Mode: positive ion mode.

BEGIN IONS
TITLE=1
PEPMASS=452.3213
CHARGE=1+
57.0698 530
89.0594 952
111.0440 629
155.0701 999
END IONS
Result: Tentatively Bis[2-(2-butoxyethoxy)ethyl] hexandioate, CCCCOCCOCCOC(=O)CCCCC(=O)OCCOCCOCCCC (C22H42O8, [M+NH4]+). Estimated probability 0.51. RT = 18.8 min Energy setting: 50.
Ranked candidates for C22H42O8 [M+NH4]+: Bis[2-(2-butoxyethoxy)ethyl] hexandioate, CCCCOCCOCCOC(=O)CCCCC(=O)OCCOCCOCCCC, p=0.51; bis[2-[2-(2-methylpropoxy)ethoxy]ethyl] hexanedioate, CC(C)COCCOCCOC(=O)CCCCC(=O)OCCOCCOCC(C)C, p=0.04; not listed, p=0.45
Peak assignments: 57.0698 C4H9+; 89.0594 C4H9O2+; 111.0440 C6H7O2+; 155.0701 C8H11O3+

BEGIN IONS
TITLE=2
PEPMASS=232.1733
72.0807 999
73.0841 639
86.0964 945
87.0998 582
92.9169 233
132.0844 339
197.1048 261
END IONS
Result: Composition C11H23N2O3+; not identified further. The selected precursor is its M+1 isotope peak. RT = 18.8 min Energy setting: 50.

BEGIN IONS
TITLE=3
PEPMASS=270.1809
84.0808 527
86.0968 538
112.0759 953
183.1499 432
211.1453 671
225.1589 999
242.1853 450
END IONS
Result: Tentative composition C13H24N3O3+. Estimated probability 0.58. RT = 18.8 min Energy setting: 50.
Peak assignments: 84.0808 C5H10N+ (C8H14N2O3 lost); 86.0968 C5H12N+ (C8H12N2O3 lost); 112.0759 C6H10NO+ (C7H14N2O2 lost); 183.1499 C10H19N2O+ (C3H5NO2 lost); 225.1589 C12H21N2O2+ (CH3NO lost); 242.1853 C12H24N3O2+ (CO lost)

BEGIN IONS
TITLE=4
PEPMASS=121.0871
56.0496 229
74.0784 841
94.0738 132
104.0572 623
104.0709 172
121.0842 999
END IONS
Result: Low-mass fragments fit 56.0496 C3H6N+. No formula scored well. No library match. The spectrum may be mixed. RT = 18.8 min Energy setting: 50.

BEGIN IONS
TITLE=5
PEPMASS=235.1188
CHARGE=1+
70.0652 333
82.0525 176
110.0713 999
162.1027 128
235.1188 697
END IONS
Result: [M+H]+ of C11H14N4O2, probably Cyclo(his-pro), O=C1C(Cc2cnc[nH]2)N=C(O)C2CCCN12. Estimated probability 0.86. RT = 18.8 min Energy setting: 50.
Ranked candidates for C11H14N4O2 [M+H]+: Cyclo(his-pro), O=C1C(Cc2cnc[nH]2)N=C(O)C2CCCN12, p=0.86; not listed, p=0.14
Peak assignments: 70.0652 C4H8N+ pyrrolinium (proline/pyrrolidine immonium); 110.0713 C5H8N3+ histidine immonium; 162.1027 C9H12N3+ (C2H3NO2 lost); 235.1188 precursor

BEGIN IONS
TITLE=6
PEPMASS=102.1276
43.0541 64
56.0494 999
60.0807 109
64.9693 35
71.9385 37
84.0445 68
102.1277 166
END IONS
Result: Likely formula C6H15N ([M+H]+, ion C6H16N+). The spectrum may be mixed. RT = 18.8 min Energy setting: 50.

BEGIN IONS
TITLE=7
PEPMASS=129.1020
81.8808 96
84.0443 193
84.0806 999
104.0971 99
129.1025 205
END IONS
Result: Likely formula C6H12N2O ([M+H]+, ion C6H13N2O+). Estimated probability 0.86. RT = 18.8 min Energy setting: 50.
Ranked candidates for C6H12N2O [M+H]+: NC1CCCCNC1=O, p=0.18; not listed, p=0.82
Peak assignments: 84.0443 C4H6NO+ (C2H7N lost); 84.0806 C5H10N+ (CH3NO lost); 129.1025 precursor

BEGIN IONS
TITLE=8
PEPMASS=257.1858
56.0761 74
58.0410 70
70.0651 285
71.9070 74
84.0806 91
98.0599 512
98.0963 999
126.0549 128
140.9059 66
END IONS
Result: Tentative composition C13H25N2O3+. Estimated probability 0.83. The spectrum may be mixed. RT = 18.8 min Energy setting: 50.
Peak assignments: 70.0651 C4H8N+ (C9H17NO3 lost); 84.0806 C5H10N+ (C8H15NO3 lost); 98.0599 C5H8NO+ (C8H17NO2 lost); 98.0963 C6H12N+ (C7H13NO3 lost); 126.0549 C6H8NO2+ (C7H17NO lost)

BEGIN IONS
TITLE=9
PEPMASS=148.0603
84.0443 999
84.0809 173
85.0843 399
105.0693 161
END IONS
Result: Likely formula C5H9NO4 ([M+H]+, ion C5H10NO4+). Estimated probability 0.90. RT = 18.8 min Energy setting: 50.
Ranked candidates for C5H9NO4 [M+H]+: glutamic acid, NC(CCC(=O)O)C(=O)O, p=0.13; 3-hydroxypropionyl glycine, O=C(O)CNC(=O)CCO (in silico), p=0.10; 4-Hydroxyglutamate semialdehyde, NC(CC(O)C=O)C(=O)O, p=0.03; not listed, p=0.74
Peak assignments: 84.0443 C4H6NO+ (CH2O2 + H2O lost)

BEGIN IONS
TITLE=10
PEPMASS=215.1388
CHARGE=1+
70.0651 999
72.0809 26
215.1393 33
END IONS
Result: [M+H]+ of C10H18N2O3; probably H-Pro-Val-OH, CC(C)C(NC(=O)C1CCCN1)C(=O)O or a near isomer. Estimated probability 0.78. RT = 18.8 min Energy setting: 50.
Ranked candidates for C10H18N2O3 [M+H]+: H-Pro-Val-OH, CC(C)C(NC(=O)C1CCCN1)C(=O)O, p=0.78; not listed, p=0.22
Peak assignments: 70.0651 C4H8N+ (C6H11NO3 lost); 215.1393 precursor

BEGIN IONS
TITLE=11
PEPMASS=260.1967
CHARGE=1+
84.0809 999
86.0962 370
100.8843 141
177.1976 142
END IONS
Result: [M+H]+ of C12H25N3O3; probably H-Lys-Leu-OH, CC(C)CC(NC(=O)C(N)CCCCN)C(=O)O or a near isomer. Estimated probability 0.82. RT = 18.8 min Energy setting: 50.
Ranked candidates for C12H25N3O3 [M+H]+: H-Lys-Leu-OH, CC(C)CC(NC(=O)C(N)CCCCN)C(=O)O, p=0.27; not listed, p=0.73
Peak assignments: 84.0809 C5H10N+ (C7H16N2O3 lost); 86.0962 C5H12N+ (C7H14N2O3 lost)

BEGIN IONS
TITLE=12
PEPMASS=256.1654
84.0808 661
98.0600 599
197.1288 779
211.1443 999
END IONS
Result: Composition C12H22N3O3+; not identified further. A better scan would help confirm this. Estimated probability 0.95. RT = 18.8 min Energy setting: 50.
Peak assignments: 84.0808 C5H10N+ (C7H12N2O3 lost); 98.0600 C5H8NO+ (C7H14N2O2 lost); 197.1288 C10H17N2O2+ (C2H5NO lost); 211.1443 C11H19N2O2+ (CH3NO lost)

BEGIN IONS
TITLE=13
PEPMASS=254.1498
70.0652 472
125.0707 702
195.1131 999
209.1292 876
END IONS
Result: Tentative composition C12H20N3O3+. Estimated probability 0.70. The spectrum may be mixed. RT = 18.8 min Energy setting: 50.
Peak assignments: 70.0652 C4H8N+ (C8H12N2O3 lost); 125.0707 C6H9N2O+ (C6H11NO2 lost); 195.1131 C10H15N2O2+ (C2H5NO lost); 209.1292 C11H17N2O2+ (CH3NO lost)

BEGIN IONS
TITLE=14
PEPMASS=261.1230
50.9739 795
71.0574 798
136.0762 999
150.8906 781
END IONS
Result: Tentative composition C14H17N2O3+. RT = 18.8 min Energy setting: 50.

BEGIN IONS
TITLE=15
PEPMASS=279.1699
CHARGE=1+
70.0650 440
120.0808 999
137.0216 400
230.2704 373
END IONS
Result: Tentative composition C15H23N2O3+. Estimated probability 0.67. RT = 18.8 min Energy setting: 50.
Peak assignments: 70.0650 C4H8N+; 120.0808 C8H10N+ (C7H13NO3 lost)

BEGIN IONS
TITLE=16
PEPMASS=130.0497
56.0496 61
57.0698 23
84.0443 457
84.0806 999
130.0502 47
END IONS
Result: Likely formula C5H7NO3 ([M+H]+, ion C5H8NO3+). Some main peaks are unassigned, so the spectrum may be mixed. The spectrum may be mixed. RT = 18.8 min Energy setting: 50.

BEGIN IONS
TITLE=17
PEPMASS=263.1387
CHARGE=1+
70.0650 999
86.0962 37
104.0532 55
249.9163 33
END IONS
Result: Likely formula C14H18N2O3 ([M+H]+, ion C14H19N2O3+). A better scan would help confirm this. Estimated probability 0.83. RT = 18.8 min Energy setting: 50.
Ranked candidates for C14H18N2O3 [M+H]+: Prolylyphenylalanine, O=C(O)C(Cc1ccccc1)NC(=O)C1CCCN1, p=0.24; not listed, p=0.76
Peak assignments: 70.0650 C4H8N+ (C10H11NO3 lost)

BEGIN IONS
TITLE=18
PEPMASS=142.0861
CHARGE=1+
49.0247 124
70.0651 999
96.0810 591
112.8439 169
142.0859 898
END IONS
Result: Likely formula C7H11NO2 ([M+H]+, ion C7H12NO2+). Estimated probability 0.78. RT = 18.8 min Energy setting: 50.
Peak assignments: 70.0651 C4H8N+ (C3H4O2 lost); 96.0810 C6H10N+ (CH2O2 lost); 142.0859 precursor

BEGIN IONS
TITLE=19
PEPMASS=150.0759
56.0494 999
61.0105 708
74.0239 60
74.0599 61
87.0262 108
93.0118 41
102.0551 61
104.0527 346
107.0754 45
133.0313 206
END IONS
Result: Likely formula C5H11NO4 ([M+H]+, ion C5H12NO4+). Some main peaks are unassigned, so the spectrum may be mixed. The spectrum may be mixed. RT = 18.8 min Energy setting: 50.

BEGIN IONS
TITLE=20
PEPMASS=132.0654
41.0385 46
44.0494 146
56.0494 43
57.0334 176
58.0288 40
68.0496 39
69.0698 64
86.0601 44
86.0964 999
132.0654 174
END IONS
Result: Composition C5H10NO3+; not identified further. Some main peaks are unassigned, so the spectrum may be mixed. The spectrum may be mixed. RT = 18.8 min Energy setting: 50.

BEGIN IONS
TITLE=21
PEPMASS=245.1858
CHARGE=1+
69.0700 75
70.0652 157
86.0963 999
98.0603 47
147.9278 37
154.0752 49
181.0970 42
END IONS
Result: Tentatively H-Leu-Ile-OH, CCC(C)C(NC(=O)C(N)CC(C)C)C(=O)O or a related isomer (C12H24N2O3, [M+H]+). Estimated probability 0.58. RT = 18.8 min Energy setting: 50.
Peak assignments: 69.0700 C5H9+ (C7H16N2O3 lost); 70.0652 C4H8N+ (C8H17NO3 lost); 86.0963 C5H12N+ (C7H13NO3 lost); 98.0603 C5H8NO+ (C7H17NO2 lost)

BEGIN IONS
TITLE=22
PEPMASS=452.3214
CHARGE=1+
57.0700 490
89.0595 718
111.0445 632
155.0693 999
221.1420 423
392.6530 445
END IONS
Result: [M+NH4]+ of C22H42O8; probably Bis[2-(2-butoxyethoxy)ethyl] hexandioate, CCCCOCCOCCOC(=O)CCCCC(=O)OCCOCCOCCCC or a near isomer. Estimated probability 0.86. RT = 18.8 min Energy setting: 50.
Ranked candidates for C22H42O8 [M+NH4]+: Bis[2-(2-butoxyethoxy)ethyl] hexandioate, CCCCOCCOCCOC(=O)CCCCC(=O)OCCOCCOCCCC, p=0.49; bis[2-[2-(2-methylpropoxy)ethoxy]ethyl] hexanedioate, CC(C)COCCOCCOC(=O)CCCCC(=O)OCCOCCOCC(C)C, p=0.04; not listed, p=0.47
Peak assignments: 57.0700 C4H9+; 89.0595 C4H9O2+; 111.0445 C6H7O2+; 155.0693 C8H11O3+

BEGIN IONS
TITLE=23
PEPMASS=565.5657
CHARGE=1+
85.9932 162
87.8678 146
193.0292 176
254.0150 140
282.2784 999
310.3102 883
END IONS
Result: Tentative composition C36H73N2O2+. Estimated probability 0.76. RT = 18.9 min Energy setting: 50.
Ranked candidates for C36H72N2O2 [M+H]+: N-[2-(hexadecanoylamino)ethyl]octadecanamide, CCCCCCCCCCCCCCCCCC(=O)NCCNC(=O)CCCCCCCCCCCCCCC, p=0.20; not listed, p=0.80
Peak assignments: 282.2784 C18H36NO+; 310.3102 C20H40NO+

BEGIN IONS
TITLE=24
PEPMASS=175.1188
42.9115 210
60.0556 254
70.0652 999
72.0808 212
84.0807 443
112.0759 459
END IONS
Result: [M+H]+ of C6H14N4O2, probably Arginine, NC(N)=NCCCC(N)C(=O)O. Likely class: Carboxylic acids and derivatives. Estimated probability 0.75. The spectrum may be mixed. RT = 18.9 min Energy setting: 50.
Ranked candidates for C6H14N4O2 [M+H]+: Arginine, NC(N)=NCCCC(N)C(=O)O, p=0.75; not listed, p=0.25
Peak assignments: 70.0652 C4H8N+ (C2H7N3O2 lost); 72.0808 C4H10N+ (C2H5N3O2 lost); 84.0807 C5H10N+ (CH5N3O2 lost)

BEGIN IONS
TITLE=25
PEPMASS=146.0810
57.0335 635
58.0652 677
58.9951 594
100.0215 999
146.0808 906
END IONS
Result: Likely formula C6H11NO3 ([M+H]+, ion C6H12NO3+). RT = 18.9 min Energy setting: 50.

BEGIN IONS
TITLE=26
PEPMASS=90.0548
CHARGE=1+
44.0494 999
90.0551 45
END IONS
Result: Tentatively Alanine, CC(N)C(=O)O (C3H7NO2, [M+H]+). Likely class: Carboxylic acids and derivatives. Estimated probability 0.51. RT = 18.9 min Energy setting: 50.
Ranked candidates for C3H7NO2 [M+H]+: Alanine, CC(N)C(=O)O, p=0.51; Sarcosine, CNCC(=O)O, p=0.13; not listed, p=0.36
Peak assignments: 44.0494 C2H6N+ (CH2O2 lost); 90.0551 precursor

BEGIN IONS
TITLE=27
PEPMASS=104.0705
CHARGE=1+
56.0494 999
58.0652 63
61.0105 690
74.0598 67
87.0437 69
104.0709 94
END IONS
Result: Likely formula C4H9NO2 ([M+H]+, ion C4H10NO2+). Estimated probability 0.86. RT = 18.9 min Energy setting: 50.
Ranked candidates for C4H9NO2 [M+H]+: (3-aminooxetan-3-yl)methanol, NC1(CO)COC1, p=0.11; not listed, p=0.89
Peak assignments: 56.0494 C3H6N+ (CH4O2 lost); 58.0652 C3H8N+ (CH2O2 lost); 74.0598 C3H8NO+ (CH2O lost); 87.0437 C4H7O2+ (NH3 lost); 104.0709 precursor

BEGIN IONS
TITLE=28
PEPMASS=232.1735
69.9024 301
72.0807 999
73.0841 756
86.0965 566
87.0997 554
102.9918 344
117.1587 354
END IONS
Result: Composition C11H23N2O3+; not identified further. The selected precursor is its M+1 isotope peak. RT = 18.9 min Energy setting: 50.

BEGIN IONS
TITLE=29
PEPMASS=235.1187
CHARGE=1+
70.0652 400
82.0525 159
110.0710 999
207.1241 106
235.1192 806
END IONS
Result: [M+H]+ of C11H14N4O2, probably Cyclo(his-pro), O=C1C(Cc2cnc[nH]2)N=C(O)C2CCCN12. Estimated probability 0.85. RT = 18.9 min Energy setting: 50.
Ranked candidates for C11H14N4O2 [M+H]+: Cyclo(his-pro), O=C1C(Cc2cnc[nH]2)N=C(O)C2CCCN12, p=0.85; not listed, p=0.15
Peak assignments: 70.0652 C4H8N+ pyrrolinium (proline/pyrrolidine immonium); 110.0710 C5H8N3+ histidine immonium; 207.1241 C10H15N4O+ (CO lost); 235.1192 precursor

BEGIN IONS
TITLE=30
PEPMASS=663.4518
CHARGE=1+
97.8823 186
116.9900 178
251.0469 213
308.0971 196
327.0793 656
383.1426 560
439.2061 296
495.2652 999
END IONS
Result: [M+H]+ of C42H63O4P; probably Tris(2,4-di-tert-butylphenyl)phosphate, CC(C)(C)c1ccc(OP(=O)(Oc2ccc(C(C)(C)C)cc2C(C)(C)C)Oc2ccc(C(C)(C)C)cc2C(C)(C)C)c(C(C)(C)C)c1 or a near isomer. RT = 18.9 min Energy setting: 50.

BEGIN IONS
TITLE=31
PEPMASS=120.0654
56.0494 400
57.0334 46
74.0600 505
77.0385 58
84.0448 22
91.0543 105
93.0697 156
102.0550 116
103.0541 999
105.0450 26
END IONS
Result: Composition C4H10NO3+; not identified further. RT = 18.9 min Energy setting: 50.

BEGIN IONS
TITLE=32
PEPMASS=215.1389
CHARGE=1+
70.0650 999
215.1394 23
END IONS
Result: [M+H]+ of C10H18N2O3; probably H-Pro-Val-OH, CC(C)C(NC(=O)C1CCCN1)C(=O)O or a near isomer. Estimated probability 0.78. RT = 18.9 min Energy setting: 50.
Ranked candidates for C10H18N2O3 [M+H]+: H-Pro-Val-OH, CC(C)C(NC(=O)C1CCCN1)C(=O)O, p=0.78; not listed, p=0.22
Peak assignments: 70.0650 C4H8N+ (C6H11NO3 lost); 215.1394 precursor

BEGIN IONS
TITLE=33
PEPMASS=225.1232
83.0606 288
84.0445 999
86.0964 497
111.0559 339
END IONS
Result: Likely formula C11H16N2O3 ([M+H]+, ion C11H17N2O3+). Estimated probability 0.73. RT = 18.9 min Energy setting: 50.
Peak assignments: 83.0606 C4H7N2+ (C7H10O3 lost); 84.0445 C4H6NO+ (C7H11NO2 lost); 86.0964 C5H12N+ (C6H5NO3 lost); 111.0559 C5H7N2O+ (C6H10O2 lost)

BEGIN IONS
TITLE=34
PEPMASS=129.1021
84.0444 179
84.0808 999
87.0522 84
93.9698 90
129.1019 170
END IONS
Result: Likely formula C6H12N2O ([M+H]+, ion C6H13N2O+). Estimated probability 0.87. RT = 18.9 min Energy setting: 50.
Ranked candidates for C6H12N2O [M+H]+: NC1CCCCNC1=O, p=0.18; not listed, p=0.82
Peak assignments: 84.0444 C4H6NO+ (C2H7N lost); 84.0808 C5H10N+ (CH3NO lost); 129.1019 precursor

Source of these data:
Organism or sample type: Escherichia coli
Mass spectrometer: Thermo Orbitrap Exploris 240
Material: culture supernatant
Time: 2 h
Strain: clinical isolate
Dose: 4x MIC
Study: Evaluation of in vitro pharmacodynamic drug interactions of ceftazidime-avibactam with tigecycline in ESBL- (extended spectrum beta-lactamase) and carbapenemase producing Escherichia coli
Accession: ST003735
